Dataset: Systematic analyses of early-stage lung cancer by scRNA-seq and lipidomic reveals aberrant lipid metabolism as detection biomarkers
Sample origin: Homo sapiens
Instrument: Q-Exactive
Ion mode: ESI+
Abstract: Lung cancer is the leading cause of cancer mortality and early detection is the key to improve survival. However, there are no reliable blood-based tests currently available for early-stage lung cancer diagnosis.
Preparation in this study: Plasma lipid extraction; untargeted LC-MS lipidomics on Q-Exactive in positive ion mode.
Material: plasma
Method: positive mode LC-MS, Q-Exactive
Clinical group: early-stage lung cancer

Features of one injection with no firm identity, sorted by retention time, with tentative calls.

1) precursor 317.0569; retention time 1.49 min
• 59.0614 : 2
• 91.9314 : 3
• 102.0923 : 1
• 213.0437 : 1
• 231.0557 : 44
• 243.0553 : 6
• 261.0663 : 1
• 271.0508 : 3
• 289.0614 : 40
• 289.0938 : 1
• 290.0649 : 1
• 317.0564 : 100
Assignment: Formula candidates: C12H15Cl2N4O2+ 0.13.

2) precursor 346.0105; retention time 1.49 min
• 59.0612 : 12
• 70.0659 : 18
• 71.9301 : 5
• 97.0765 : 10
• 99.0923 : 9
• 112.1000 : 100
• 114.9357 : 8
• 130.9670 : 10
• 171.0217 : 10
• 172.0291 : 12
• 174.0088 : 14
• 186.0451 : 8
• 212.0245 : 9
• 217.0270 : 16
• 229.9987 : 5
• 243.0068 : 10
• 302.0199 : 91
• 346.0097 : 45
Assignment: Likely iron adduct ion: FeC10H14N2O8+. (p = 0.56)

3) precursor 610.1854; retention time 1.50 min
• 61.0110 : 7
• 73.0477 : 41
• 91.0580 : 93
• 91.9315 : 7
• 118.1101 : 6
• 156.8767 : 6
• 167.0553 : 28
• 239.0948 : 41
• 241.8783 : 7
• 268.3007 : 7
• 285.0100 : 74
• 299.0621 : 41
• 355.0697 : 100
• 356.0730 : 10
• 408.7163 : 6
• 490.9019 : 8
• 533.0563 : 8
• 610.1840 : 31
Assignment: Likely siloxane background ion. (p = 0.95)

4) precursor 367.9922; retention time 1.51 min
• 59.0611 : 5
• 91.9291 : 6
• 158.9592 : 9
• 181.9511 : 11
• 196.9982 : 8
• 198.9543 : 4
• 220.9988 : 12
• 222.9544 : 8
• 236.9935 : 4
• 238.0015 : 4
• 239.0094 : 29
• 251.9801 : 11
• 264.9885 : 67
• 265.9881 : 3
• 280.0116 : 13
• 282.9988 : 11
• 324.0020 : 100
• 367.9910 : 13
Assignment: Likely iron adduct ion: FeC9H14NO11+. (p = 0.80)

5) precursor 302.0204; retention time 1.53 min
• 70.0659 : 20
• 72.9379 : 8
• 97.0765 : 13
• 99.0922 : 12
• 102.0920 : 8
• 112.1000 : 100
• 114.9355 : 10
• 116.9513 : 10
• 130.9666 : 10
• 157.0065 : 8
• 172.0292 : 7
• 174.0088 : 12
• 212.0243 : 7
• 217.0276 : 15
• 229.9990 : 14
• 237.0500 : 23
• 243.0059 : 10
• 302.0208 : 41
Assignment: By mass alone: 99.0922 C5H11N2+, 97.0765 C5H9N2+, 70.0659 C4H8N+. Commonly read as 70.0659 (proline immonium), though other structures fit.

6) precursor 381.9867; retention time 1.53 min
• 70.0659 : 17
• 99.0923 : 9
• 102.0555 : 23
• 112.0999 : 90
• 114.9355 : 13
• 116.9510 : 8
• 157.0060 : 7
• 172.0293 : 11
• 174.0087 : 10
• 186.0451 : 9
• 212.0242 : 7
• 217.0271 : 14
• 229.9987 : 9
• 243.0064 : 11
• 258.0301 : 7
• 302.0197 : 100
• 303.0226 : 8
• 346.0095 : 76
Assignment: Likely iron adduct ion: FeC13H12NO9+. (p = 0.62)

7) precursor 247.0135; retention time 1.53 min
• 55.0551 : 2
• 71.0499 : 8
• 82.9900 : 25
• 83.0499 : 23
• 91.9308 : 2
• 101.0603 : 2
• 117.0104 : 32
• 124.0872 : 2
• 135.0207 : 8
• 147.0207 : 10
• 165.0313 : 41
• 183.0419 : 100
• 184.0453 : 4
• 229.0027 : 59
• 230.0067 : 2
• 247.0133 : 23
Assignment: C5H13O7P2+; most likely C5H12O7P2 as [M+H]+. No structure assigned. (p = 0.90).
Peaks: 71.0499: C4H7O+; 82.9900: H4O3P+; 83.0499: C5H7O+; 135.0207: C4H8O3P+; 147.0207: C5H8O3P+; 165.0313: C5H10O4P+; 229.0027: C5H11O6P2+; 247.0133: C5H13O7P2+ (precursor)

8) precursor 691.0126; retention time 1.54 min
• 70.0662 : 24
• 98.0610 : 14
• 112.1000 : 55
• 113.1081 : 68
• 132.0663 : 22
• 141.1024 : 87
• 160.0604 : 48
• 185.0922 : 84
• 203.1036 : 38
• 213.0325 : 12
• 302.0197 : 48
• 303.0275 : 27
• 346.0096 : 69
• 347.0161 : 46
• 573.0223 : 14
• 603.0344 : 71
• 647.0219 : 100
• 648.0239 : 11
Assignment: The ion at 346.0096 would be the monomer if this is a proton-bound dimer. By mass alone: 132.0663 C5H10NO3+, 113.1081 C6H13N2+, 70.0662 C4H8N+. Commonly read as 70.0662 (proline immonium), though other structures fit.

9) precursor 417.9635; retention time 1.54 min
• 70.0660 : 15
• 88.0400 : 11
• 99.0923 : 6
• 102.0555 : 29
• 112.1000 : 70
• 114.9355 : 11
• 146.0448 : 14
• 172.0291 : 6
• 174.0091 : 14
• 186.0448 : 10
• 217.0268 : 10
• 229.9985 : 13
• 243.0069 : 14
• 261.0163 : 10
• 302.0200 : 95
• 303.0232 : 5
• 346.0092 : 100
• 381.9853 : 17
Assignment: By mass alone: 102.0555 C4H8NO2+, 99.0923 C5H11N2+, 88.0400 C3H6NO2+, 70.0660 C4H8N+.

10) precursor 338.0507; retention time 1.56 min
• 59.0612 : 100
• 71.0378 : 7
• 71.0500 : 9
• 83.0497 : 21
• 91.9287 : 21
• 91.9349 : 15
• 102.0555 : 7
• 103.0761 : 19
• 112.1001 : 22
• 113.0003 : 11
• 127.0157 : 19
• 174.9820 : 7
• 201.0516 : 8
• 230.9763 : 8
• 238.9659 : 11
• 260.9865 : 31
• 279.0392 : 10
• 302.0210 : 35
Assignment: By mass alone: 102.0555 C4H8NO2+, 59.0612 C2H7N2+.

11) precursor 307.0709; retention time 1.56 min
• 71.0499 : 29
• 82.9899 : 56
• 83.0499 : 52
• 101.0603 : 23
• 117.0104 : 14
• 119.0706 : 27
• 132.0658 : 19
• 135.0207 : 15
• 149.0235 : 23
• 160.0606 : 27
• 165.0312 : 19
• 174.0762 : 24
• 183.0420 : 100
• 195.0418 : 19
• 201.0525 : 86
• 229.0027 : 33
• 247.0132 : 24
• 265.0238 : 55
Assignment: Losses from the precursor: C3H6 to 265.0238. By mass alone: 132.0658 C5H10NO3+, 119.0706 C5H11O3+.

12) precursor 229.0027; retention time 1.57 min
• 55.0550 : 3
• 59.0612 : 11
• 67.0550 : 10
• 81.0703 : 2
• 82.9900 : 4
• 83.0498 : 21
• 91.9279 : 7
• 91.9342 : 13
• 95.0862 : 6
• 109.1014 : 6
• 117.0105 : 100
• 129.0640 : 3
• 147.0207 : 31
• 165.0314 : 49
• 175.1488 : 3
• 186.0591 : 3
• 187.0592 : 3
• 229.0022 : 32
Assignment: Formula candidates: C5H11O6P2+ 0.37.

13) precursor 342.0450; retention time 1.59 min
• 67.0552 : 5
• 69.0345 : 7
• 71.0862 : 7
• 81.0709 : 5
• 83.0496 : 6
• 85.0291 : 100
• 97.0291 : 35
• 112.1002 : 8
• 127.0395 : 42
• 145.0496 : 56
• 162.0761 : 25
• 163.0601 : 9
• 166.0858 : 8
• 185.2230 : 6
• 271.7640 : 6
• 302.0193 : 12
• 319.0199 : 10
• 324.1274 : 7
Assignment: Formula candidates: C13H12NO10+ 0.51. Assuming C13H12NO10+: fragment formulas: 127.0395 C6H7O3+, 97.0291 C5H5O2+, 85.0291 C4H5O2+, 83.0496 C5H7O+, 69.0345 C4H5O+, 67.0552 C5H7+.

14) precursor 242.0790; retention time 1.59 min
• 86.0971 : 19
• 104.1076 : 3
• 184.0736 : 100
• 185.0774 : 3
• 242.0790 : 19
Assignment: Ion formula probably C7H17NO6P+. (p = 0.75).
Peaks: 86.0971: C5H12N+; 184.0736: C5H15NO4P+; 242.0790: C7H17NO6P+ (precursor)
Chance of each structure for C7H17NO6P [M+H]+: C[N+](C)(C)CCOP(=O)(O)OCC(=O)O: 0.38; something else: 0.62

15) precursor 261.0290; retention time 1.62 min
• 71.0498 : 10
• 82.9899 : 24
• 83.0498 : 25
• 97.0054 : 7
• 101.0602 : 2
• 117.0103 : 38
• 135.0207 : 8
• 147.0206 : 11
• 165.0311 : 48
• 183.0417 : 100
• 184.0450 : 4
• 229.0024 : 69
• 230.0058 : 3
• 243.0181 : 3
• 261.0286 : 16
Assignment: Likely calcium adduct ion: CaC8H13O7+. (p = 0.67)
